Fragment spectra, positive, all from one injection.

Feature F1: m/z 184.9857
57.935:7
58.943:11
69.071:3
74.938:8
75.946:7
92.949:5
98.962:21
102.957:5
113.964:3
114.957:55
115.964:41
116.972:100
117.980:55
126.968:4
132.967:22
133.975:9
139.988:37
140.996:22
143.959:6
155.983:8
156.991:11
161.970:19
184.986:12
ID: Reads as inorganic or metal-containing ion. tR 10.6 min.

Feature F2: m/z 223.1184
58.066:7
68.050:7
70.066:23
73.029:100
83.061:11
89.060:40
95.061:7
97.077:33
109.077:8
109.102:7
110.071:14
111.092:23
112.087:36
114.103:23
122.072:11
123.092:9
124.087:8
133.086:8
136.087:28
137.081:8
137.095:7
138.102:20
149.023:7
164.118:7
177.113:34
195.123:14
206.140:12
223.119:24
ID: Mass differences fit CO to 195.123, CH2O2 to 177.113. Fragments with one fitting formula: 164.118 C9H14N3+, 138.102 C7H12N3+, 136.087 C7H10N3+, 124.087 C6H10N3+, 123.092 C7H11N2+, 114.103 C5H12N3+, 112.087 C5H10N3+, 111.092 C6H11N2+, 110.071 C5H8N3+, 109.077 C6H9N2+, 97.077 C5H9N2+, 95.061 C5H7N2+, 89.060 C4H9O2+, 83.061 C4H7N2+, 73.029 C3H5O2+, 70.066 C4H8N+, 68.050 C4H6N+, 58.066 C3H8N+. Possible markers: 89.060 (polyethylene glycol unit), 70.066 (proline immonium). Tentative formulas, best first: C10H15N4O2+ (score 0.37, explains 86%). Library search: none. tR 10.5 min.

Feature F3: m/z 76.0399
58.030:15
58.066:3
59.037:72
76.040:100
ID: Ion formula probably C2H6NO2+. tR 10.4 min.
Peaks:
- 58.030 C2H4NO+
- 76.040 C2H6NO2+ precursor
Chance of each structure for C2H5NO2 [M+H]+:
- N,N-dihydroxyethenamine, C=CN(O)O 11%
- Glycine, NCC(=O)O 8%
- Nitroethane, CC[N+](=O)[O-] 6%
- 2-hydroxyacetamide, NC(=O)CO 5%
- Acetohydroxamic acid, CC(=O)NO 4%
- none of these 66%

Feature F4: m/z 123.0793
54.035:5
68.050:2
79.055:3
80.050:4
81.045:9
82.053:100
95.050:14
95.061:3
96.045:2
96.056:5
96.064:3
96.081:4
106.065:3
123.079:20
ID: Fragments with one fitting formula: 95.050 C6H7O+, 81.045 C4H5N2+. No formula scored well. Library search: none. tR 10.5 min.

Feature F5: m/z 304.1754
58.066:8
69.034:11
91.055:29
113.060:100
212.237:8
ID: Likely C=C(C)C(=O)OCCOCCOCCOC(=O)C(=C)C (C14H22O6, [M+NH4]+). Class: Carboxylic acids and derivatives. tR 10.4 min.
Peaks:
- 69.034 C4H5O+
- 91.055 C7H7+
- 113.060 C6H9O2+
Chance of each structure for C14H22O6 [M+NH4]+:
- C=C(C)C(=O)OCCOCCOCCOC(=O)C(=C)C 75%
- none of these 25%

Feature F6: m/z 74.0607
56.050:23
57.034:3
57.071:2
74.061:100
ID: Ion formula probably C3H8NO+. tR 10.5 min.
Peaks:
- 56.050 C3H6N+
- 57.034 C3H5O+
- 74.061 C3H8NO+ precursor
Chance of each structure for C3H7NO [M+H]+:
- 2-aminoprop-2-en-1-ol, C=C(N)CO 15%
- N-Methylacetamide, CNC(C)=O 11%
- Propanamide, CCC(N)=O 9%
- 3-aminoprop-2-en-1-ol, NC=CCO 8%
- Aminoacetone, CC(=O)CN 7%
- none of these 50%

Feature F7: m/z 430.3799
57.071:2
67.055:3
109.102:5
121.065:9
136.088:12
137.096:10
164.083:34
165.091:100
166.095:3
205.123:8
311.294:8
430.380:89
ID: Fragments with one fitting formula: 121.065 C8H9O+, 109.102 C8H13+. No formula scored well. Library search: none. tR 10.4 min.

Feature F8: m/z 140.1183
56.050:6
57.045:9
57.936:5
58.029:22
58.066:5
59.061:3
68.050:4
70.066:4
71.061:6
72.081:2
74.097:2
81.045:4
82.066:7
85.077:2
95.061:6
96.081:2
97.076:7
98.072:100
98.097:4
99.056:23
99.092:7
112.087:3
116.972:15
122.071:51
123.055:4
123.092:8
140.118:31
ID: Ion formula C7H14N3+; adduct and structure open. tR 10.5 min.

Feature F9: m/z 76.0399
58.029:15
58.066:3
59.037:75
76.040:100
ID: Ion formula probably C2H6NO2+. tR 10.6 min.
Peaks:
- 58.029 C2H4NO+
- 76.040 C2H6NO2+ precursor
Chance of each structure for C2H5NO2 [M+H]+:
- N,N-dihydroxyethenamine, C=CN(O)O 11%
- Glycine, NCC(=O)O 8%
- Nitroethane, CC[N+](=O)[O-] 6%
- 2-hydroxyacetamide, NC(=O)CO 5%
- Acetohydroxamic acid, CC(=O)NO 4%
- none of these 66%

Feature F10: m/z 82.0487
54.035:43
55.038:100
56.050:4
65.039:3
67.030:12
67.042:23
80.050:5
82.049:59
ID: Mass differences fit HCN to 55.038. No formula scored well. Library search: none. tR 10.6 min.

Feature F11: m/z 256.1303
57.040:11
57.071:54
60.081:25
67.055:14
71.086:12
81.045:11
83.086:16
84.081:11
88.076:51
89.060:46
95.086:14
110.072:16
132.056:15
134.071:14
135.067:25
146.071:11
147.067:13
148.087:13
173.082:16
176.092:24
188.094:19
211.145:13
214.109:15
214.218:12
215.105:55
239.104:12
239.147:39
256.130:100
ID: Mass differences fit NH3 to 239.104, C6H10O4 to 110.072. Fragments with one fitting formula: 148.087 C8H10N3+, 134.071 C7H8N3+, 110.072 C5H8N3+, 95.086 C7H11+, 89.060 C4H9O2+, 88.076 C4H10NO+, 84.081 C5H10N+, 83.086 C6H11+, 81.045 C4H5N2+, 71.086 C5H11+, 67.055 C5H7+, 60.081 C3H10N+, 57.071 C4H9+. Possible markers: 110.072 (histidine immonium), 89.060 (polyethylene glycol unit), 84.081 (lysine or pipecolate immonium). No formula scored well. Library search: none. tR 10.6 min.

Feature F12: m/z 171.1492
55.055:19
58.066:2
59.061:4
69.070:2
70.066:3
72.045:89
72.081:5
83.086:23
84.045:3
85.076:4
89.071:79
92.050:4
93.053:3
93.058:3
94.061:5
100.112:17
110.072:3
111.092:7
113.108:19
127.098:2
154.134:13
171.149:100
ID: Tentatively 3-Cyclohexyl-1,1-dimethylurea, CN(C)C(=O)NC1CCCCC1 (C9H18N2O, [M+H]+). tR 10.4 min.
Peaks:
- 55.055 C4H7+
- 59.061 C2H7N2+
- 72.045 C3H6NO+
- 72.081 C4H10N+
- 83.086 C6H11+
- 85.076 C4H9N2+
- 89.071 C3H9N2O+
- 100.112 C6H14N+
- 111.092 C6H11N2+
- 113.108 C6H13N2+
- 171.149 C9H19N2O+ precursor
Chance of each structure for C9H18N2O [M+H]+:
- 3-Cyclohexyl-1,1-dimethylurea, CN(C)C(=O)NC1CCCCC1 66%
- none of these 34%

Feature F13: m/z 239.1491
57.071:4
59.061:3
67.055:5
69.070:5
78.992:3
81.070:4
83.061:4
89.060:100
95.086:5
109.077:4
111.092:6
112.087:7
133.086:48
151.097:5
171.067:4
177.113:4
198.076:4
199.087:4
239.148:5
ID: Likely pentaethylene glycol, OCCOCCOCCOCCOCCO (C10H22O6, [M+H]+). Class: Organooxygen compounds. tR 10.4 min.
Peaks:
- 57.071 C4H9+
- 67.055 C5H7+
- 69.070 C5H9+
- 89.060 C4H9O2+
- 95.086 C7H11+
- 133.086 C6H13O3+
- 151.097 C6H15O4+
- 177.113 C8H17O4+
- 239.148 C10H23O6+ precursor
Chance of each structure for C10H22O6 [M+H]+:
- pentaethylene glycol, OCCOCCOCCOCCOCCO 87%
- none of these 13%

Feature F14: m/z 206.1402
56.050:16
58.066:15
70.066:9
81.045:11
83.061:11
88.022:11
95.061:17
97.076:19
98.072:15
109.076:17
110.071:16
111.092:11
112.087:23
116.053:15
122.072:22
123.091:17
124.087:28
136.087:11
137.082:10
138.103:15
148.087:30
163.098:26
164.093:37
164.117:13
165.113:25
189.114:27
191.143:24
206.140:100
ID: Ion formula probably C10H16N5+. tR 10.5 min.
Peaks:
- 56.050 C3H6N+
- 58.066 C3H8N+
- 70.066 C4H8N+
- 81.045 C4H5N2+
- 83.061 C4H7N2+
- 95.061 C5H7N2+
- 97.076 C5H9N2+
- 98.072 C4H8N3+
- 109.076 C6H9N2+
- 110.071 C5H8N3+
- 111.092 C6H11N2+
- 112.087 C5H10N3+
- 122.072 C6H8N3+
- 123.091 C7H11N2+
- 124.087 C6H10N3+
- 136.087 C7H10N3+
- 137.082 C6H9N4+
- 138.103 C7H12N3+
- 148.087 C8H10N3+
- 163.098 C8H11N4+
- 164.093 C7H10N5+
- 165.113 C8H13N4+
- 189.114 C10H13N4+
- 206.140 C10H16N5+ precursor

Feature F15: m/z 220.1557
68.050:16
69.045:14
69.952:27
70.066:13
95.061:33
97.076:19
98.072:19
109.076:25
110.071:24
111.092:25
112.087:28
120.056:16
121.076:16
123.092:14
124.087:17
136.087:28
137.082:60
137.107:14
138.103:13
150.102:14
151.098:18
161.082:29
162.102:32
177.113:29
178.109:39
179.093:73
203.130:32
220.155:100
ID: Ion formula probably C11H18N5+. tR 10.4 min.
Peaks:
- 68.050 C4H6N+
- 69.045 C3H5N2+
- 70.066 C4H8N+
- 95.061 C5H7N2+
- 97.076 C5H9N2+
- 98.072 C4H8N3+
- 109.076 C6H9N2+
- 110.071 C5H8N3+
- 111.092 C6H11N2+
- 112.087 C5H10N3+
- 120.056 C6H6N3+
- 121.076 C7H9N2+
- 123.092 C7H11N2+
- 124.087 C6H10N3+
- 136.087 C7H10N3+
- 137.082 C6H9N4+
- 137.107 C8H13N2+
- 138.103 C7H12N3+
- 150.102 C8H12N3+
- 151.098 C7H11N4+
- 162.102 C9H12N3+
- 178.109 C8H12N5+
- 203.130 C11H15N4+
- 220.155 C11H18N5+ precursor

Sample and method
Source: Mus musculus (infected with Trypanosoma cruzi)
Instrument: Q Exactive
Health: acute Chagas disease
Treatment: vehicle
Latitude and longitude as deposited: 35.19 N, 97.44 W
Method: polar C18, positive mode, Q Exactive
Material: blood plasma
Extract: methanol (100%)
Project: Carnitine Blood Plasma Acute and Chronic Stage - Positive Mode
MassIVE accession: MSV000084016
